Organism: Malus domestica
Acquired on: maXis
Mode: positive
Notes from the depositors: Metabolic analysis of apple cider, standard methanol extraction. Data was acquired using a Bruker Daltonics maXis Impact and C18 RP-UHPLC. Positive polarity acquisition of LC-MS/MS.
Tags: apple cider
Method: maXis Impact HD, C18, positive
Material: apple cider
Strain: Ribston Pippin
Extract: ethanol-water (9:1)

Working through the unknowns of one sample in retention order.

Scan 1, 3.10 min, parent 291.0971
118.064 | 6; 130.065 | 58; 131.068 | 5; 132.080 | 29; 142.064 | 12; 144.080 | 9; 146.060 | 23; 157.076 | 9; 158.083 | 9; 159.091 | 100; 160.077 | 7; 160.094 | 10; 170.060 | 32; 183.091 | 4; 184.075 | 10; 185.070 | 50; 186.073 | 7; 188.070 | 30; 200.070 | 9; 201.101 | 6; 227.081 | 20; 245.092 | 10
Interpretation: Tentatively Malonyltryptophan, O=C(O)CC(=O)NC(Cc1c[nH]c2ccccc12)C(=O)O (C14H14N2O5, [M+H]+).
Peaks:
- 245.092 C13H13N2O3+
- 227.081 C13H11N2O2+
- 201.101 C12H13N2O+
- 200.070 C12H10NO2+
- 188.070 C11H10NO2+
- 185.070 C11H9N2O+
- 184.075 C12H10NO+
- 183.091 C12H11N2+
- 170.060 C11H8NO+
- 159.091 C10H11N2+
- 157.076 C10H9N2+
- 146.060 C9H8NO+
- 144.080 C10H10N+
- 142.064 C10H8N+
- 132.080 C9H10N+
- 130.065 C9H8N+
- 118.064 C8H8N+
Chance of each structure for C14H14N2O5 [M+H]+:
- Malonyltryptophan, O=C(O)CC(=O)NC(Cc1c[nH]c2ccccc12)C(=O)O (67%)
- not listed (33%)

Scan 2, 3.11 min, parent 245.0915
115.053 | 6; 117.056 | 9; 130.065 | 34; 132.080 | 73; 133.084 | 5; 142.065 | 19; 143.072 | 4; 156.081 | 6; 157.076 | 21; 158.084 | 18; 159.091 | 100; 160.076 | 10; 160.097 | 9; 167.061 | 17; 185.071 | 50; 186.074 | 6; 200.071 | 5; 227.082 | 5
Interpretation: C13H13N2O3+; most likely C13H12N2O3 as [M+H]+. No structure assigned.
Peaks:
- 200.071 C12H10NO2+
- 185.071 C11H9N2O+
- 167.061 C11H7N2+
- 159.091 C10H11N2+
- 158.084 C10H10N2+•
- 157.076 C10H9N2+
- 156.081 C11H10N+
- 142.065 C10H8N+
- 132.080 C9H10N+
- 130.065 C9H8N+
Chance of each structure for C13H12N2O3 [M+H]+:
- O=C(O)CC(=O)NC=Cc1c[nH]c2ccccc12 (in silico) (5%)
- 4-(1H-indol-3-yl)-2-oxopyrrolidine-3-carboxylic acid, O=C(O)C1C(=O)NCC1c1c[nH]c2ccccc12 (5%)
- not listed (90%)

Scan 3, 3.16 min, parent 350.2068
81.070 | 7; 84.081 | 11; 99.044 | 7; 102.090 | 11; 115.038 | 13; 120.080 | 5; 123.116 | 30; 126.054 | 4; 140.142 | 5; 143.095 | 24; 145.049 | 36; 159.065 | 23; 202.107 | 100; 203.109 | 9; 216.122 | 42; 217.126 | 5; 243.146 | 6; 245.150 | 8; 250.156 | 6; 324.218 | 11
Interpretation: C18H28N3O4+; most likely C18H27N3O4 as [M+H]+. No structure assigned. A better scan would help confirm this.
Peaks:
- 245.150 C11H21N2O4+
- 216.122 C10H18NO4+
- 202.107 C9H16NO4+
- 159.065 C7H11O4+
- 145.049 C6H9O4+
- 140.142 C9H18N+
- 126.054 C6H8NO2+
- 123.116 C9H15+
- 120.080 C8H10N+
- 115.038 C5H7O3+
- 102.090 C5H12NO+
- 99.044 C5H7O2+
- 84.081 C5H10N+
- 81.070 C6H9+

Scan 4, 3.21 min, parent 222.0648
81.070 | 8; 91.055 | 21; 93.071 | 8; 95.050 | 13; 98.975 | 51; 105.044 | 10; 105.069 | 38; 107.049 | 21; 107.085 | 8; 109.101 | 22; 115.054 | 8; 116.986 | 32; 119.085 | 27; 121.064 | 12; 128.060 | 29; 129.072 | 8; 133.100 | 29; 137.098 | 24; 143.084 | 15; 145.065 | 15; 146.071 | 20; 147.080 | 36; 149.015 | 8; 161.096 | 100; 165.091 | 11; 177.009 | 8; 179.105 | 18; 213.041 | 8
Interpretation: Low-mass fragments fit 115.054 C9H7+, 105.044 C6H5N2+, 91.055 C7H7+.

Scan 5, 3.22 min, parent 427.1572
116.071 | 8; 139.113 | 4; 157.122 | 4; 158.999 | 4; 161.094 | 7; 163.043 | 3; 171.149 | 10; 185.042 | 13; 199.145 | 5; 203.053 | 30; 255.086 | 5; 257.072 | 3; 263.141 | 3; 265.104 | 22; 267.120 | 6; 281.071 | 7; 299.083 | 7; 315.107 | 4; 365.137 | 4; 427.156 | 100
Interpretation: Best ion formula, uncertain: C18H28NaO10+.
Peaks:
- 427.156 precursor
- 315.107 C14H19O8+
- 267.120 C12H20NaO5+
- 265.104 C12H18NaO5+
- 255.086 C12H15O6+
- 203.053 C6H12NaO6+
- 185.042 C6H10NaO5+
- 161.094 C9H14NaO+
- 157.122 C9H17O2+

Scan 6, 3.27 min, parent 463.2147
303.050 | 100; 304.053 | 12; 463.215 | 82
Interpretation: Composition C19H36NaO11+; not identified further. A better scan would help confirm this. Much of the strong signal is not assigned to this ion.

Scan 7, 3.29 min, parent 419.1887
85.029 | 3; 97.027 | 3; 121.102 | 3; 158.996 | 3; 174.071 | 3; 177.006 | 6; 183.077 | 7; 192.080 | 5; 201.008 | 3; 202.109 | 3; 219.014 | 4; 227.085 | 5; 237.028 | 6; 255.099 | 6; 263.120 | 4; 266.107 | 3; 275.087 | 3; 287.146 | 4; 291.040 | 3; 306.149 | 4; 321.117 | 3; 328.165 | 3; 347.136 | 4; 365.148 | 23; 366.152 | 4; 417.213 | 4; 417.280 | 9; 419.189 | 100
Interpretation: Neutral losses: C5H8O4 to 287.146. Low-mass fragments fit 85.029 C4H5O2+.

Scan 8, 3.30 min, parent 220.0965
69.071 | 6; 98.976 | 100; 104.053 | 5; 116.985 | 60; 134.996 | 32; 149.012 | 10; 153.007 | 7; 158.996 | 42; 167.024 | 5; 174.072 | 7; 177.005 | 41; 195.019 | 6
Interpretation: Probably not a sample metabolite as such: calcium adduct ion, CaC6H18N3O3+.
